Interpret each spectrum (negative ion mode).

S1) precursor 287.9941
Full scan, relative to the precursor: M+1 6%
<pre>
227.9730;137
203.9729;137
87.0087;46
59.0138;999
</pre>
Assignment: Precursor loses C2H4O2 to 227.9730. Formula candidates: C8H8N3O5P2-, score 0.38; C6H11NO8PS-, score 0.18. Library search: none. Retention 28.1 min. Collision energy 30.

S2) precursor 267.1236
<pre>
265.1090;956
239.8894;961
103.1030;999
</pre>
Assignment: Ion formula probably C14H19O5-. Another ion of the same compound would help confirm this. The spectrum may be mixed. Retention 28.1 min. Collision energy 30.

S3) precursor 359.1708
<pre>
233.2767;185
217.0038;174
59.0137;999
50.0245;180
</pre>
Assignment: Ion formula probably C17H27O8-. The spectrum may be mixed. Retention 28.2 min. Collision energy 30.

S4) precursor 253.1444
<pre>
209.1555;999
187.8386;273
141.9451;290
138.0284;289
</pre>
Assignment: Precursor loses CO2 to 209.1555. C14H21O4-; most likely C14H22O4 as [M-H]-. No structure assigned. The spectrum may be mixed. Retention 28.1 min. Collision energy 30.
Chance of each structure for C14H22O4 [M-H]-: C=C1C(=O)OC(CCCCCCCC)C1C(=O)O: 26%; 4-methyl-2-octyl-5-oxo-2H-furan-3-carboxylic acid, CCCCCCCCC1OC(=O)C(C)=C1C(=O)O: 4%; something else: 70%

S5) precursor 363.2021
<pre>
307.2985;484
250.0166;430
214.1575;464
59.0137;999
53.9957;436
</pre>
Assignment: The ion is C17H31O8-. This scan alone may not settle the call. The spectrum may be mixed. Retention 28.1 min. Collision energy 30.

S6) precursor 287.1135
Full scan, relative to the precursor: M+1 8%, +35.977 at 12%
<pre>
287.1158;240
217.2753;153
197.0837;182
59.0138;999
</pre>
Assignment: The ion is C13H19O7-. This scan alone may not settle the call. Retention 28.1 min. Collision energy 30.

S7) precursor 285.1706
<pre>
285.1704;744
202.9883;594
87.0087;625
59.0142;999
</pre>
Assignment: Ion formula probably C15H25O5-. The spectrum may be mixed. Retention 28.1 min. Collision energy 30.

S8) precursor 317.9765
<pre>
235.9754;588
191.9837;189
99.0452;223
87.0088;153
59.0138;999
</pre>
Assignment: No formula scored well. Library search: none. The spectrum may be mixed. Retention 28.2 min. Collision energy 30.

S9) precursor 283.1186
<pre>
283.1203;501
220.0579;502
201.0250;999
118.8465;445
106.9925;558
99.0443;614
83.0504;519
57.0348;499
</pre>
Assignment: Ion formula probably C14H19O6-. Another ion of the same compound would help confirm this. The spectrum may be mixed. Retention 28.2 min. Collision energy 30.

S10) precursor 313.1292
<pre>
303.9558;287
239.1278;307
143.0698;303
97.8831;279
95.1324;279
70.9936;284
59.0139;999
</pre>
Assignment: The ion is C15H21O7-. This scan alone may not settle the call. The spectrum may be mixed. Retention 28.1 min. Collision energy 30.

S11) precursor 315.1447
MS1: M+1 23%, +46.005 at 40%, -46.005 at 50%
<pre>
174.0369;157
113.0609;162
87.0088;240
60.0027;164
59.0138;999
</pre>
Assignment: Ion formula probably C15H23O7-. Retention 28.1 min. Collision energy 30.

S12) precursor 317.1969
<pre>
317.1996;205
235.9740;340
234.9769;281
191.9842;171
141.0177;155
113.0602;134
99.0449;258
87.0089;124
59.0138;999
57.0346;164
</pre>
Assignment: Ion formula probably C16H29O6-. The spectrum may be mixed. Retention 28.1 min. Collision energy 30.

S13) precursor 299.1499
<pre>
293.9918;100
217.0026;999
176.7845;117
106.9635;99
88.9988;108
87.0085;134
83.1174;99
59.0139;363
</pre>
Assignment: Ion formula probably C15H23O6-. Another ion of the same compound would help confirm this. Some main peaks are unassigned, so the spectrum may be mixed. The spectrum may be mixed. Retention 28.1 min. Collision energy 30.

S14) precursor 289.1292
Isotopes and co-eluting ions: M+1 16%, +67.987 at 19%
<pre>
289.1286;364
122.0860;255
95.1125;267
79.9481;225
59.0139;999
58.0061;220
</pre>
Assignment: Ion formula probably C13H21O7-. This scan alone may not settle the call. Retention 28.1 min. Collision energy 30.

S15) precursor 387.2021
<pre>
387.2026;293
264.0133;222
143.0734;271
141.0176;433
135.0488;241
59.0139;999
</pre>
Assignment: Ion formula probably C19H31O8-. The spectrum may be mixed. Retention 28.1 min. Collision energy 30.

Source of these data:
Organism or sample type: Caenorhabditis elegans
Acquired on: Thermo Orbitrap ID-X Tribrid
Preparation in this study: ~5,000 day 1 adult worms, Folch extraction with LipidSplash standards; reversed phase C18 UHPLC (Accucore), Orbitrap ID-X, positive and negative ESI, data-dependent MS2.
Sample metadata: medium: NGM plates with OP50, 51 mM NaCl; method: negative mode lipidomics, C18; material: whole worms (day 1 adults); genotype: wild type; time: day 1 adult
Dataset: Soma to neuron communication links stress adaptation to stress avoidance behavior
